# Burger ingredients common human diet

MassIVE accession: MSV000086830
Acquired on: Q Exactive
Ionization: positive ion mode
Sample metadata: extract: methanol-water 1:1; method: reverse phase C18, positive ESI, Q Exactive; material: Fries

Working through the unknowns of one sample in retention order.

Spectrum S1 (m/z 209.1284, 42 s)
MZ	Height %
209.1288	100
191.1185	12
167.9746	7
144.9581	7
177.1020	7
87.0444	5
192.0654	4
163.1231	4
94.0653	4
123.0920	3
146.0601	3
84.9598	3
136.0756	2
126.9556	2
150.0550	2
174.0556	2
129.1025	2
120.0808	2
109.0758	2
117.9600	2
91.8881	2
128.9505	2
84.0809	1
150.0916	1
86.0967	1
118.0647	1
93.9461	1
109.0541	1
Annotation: Mass differences fit H2O to 191.1185, CH4O to 177.1020, CH2O2 to 163.1231, C3H9N to 150.0550. Peaks explained: 191.1185 C11H15N2O+, 177.1020 C10H13N2O+, 163.1231 C10H15N2+, 87.0444 C4H7O2+. Best ion formula, uncertain: C11H17N2O2+. Estimated probability 0.82.

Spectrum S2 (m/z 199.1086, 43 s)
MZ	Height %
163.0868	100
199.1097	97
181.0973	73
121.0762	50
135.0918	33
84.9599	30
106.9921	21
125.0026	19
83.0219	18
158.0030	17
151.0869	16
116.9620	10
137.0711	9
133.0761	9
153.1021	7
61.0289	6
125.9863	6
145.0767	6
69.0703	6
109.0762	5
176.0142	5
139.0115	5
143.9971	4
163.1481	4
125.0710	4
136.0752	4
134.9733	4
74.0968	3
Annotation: Mass differences fit H2O to 181.0973, 2 H2O to 163.0868, CH2O2 + H2O to 135.0918. Tentative formulas, best first: C9H15N2O3+ (64% of fragment height). If right, neutral C9H14N2O3, [M+H]+. Assuming C9H15N2O3+: fragment formulas: 181.0973 C9H13N2O2+, 163.0868 C9H11N2O+.

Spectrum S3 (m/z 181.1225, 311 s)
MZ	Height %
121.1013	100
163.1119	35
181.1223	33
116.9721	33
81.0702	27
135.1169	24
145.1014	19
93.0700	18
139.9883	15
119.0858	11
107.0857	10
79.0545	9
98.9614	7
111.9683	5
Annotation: Mass differences fit H2O to 163.1119, 2 H2O to 145.1014, CH2O2 to 135.1169, C2H4O2 to 121.1013. Assigned ions: 163.1119 C11H15O+, 121.1013 C9H13+, 81.0702 C6H9+. Ion C11H17O2+, likely [M+H]+ of C11H16O2; structure open. Estimated probability 0.88.

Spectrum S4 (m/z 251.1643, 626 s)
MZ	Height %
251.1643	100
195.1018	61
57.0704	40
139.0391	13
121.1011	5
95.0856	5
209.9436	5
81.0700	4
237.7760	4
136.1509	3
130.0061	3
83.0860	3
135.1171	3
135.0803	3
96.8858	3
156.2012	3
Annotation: Mass differences fit C4H8 to 195.1018. Fragment formulas: 195.1018 C11H15O3+, 57.0704 C4H9+. [M+H]+ of C15H22O3; best candidate, uncertain: 3,5-Di-Tert-Butyl-4-Hydroxybenzoic Acid, CC(C)(C)c1cc(C(=O)O)cc(C(C)(C)C)c1O. Class: Benzene and substituted derivatives. Estimated probability 0.69.
Ranked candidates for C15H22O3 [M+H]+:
- 3,5-Di-Tert-Butyl-4-Hydroxybenzoic Acid, CC(C)(C)c1cc(C(=O)O)cc(C(C)(C)C)c1O: 69%
- other: 31%

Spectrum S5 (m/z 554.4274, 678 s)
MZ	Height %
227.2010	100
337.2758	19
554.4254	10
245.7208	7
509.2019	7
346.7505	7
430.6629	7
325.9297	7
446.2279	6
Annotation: Tentative formulas, best first: C28H60NO9+ (33% of fragment height).

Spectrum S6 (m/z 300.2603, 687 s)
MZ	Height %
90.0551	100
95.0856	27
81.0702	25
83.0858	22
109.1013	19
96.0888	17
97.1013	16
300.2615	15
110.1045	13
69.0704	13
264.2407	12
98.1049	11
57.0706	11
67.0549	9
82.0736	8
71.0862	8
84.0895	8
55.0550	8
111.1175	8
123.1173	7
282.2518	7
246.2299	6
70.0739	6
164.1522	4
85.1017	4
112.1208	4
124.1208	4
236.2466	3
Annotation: Not annotated.

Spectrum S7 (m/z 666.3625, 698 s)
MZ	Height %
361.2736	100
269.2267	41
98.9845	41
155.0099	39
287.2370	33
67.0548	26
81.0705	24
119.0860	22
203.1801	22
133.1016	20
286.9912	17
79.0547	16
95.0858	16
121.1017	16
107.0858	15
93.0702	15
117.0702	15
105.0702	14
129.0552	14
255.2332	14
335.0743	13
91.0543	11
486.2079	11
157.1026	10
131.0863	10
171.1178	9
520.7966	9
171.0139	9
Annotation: Not annotated.

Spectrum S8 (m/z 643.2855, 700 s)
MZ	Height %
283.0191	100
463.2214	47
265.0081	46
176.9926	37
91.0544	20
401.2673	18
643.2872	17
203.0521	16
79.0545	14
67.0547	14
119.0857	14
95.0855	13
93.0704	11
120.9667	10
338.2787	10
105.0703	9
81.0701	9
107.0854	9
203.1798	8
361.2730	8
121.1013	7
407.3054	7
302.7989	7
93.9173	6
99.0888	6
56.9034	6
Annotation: Mass differences fit C6H12O6 to 463.2214. Peaks explained: 463.2214 C23H37NaO6P+, 283.0191 C6H13NaO9P+, 265.0081 C6H11NaO8P+. Likely the lipid LPI 20:4 (C29H49O12P, [M+Na]+). Estimated probability 0.90.

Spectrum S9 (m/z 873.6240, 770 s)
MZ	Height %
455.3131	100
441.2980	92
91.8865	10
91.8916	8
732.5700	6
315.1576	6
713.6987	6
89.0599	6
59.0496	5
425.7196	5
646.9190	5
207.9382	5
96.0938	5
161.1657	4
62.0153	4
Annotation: Not annotated.
